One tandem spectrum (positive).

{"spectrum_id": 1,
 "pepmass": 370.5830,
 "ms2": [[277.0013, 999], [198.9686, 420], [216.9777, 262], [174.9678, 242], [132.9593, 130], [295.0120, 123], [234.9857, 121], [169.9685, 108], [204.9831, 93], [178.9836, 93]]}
Likely inorganic or metal-containing ion. RT 0.6 min.

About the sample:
Species: Homo sapiens
Mass spectrometer: maXis
Study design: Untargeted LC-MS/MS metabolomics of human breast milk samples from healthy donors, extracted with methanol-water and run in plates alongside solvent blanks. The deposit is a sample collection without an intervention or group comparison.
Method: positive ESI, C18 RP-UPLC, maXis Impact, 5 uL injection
Material: breast milk
Clinical group: healthy
Extract: methanol-water (4:1)
Keywords: breast milk, GNPS, SEED CMI
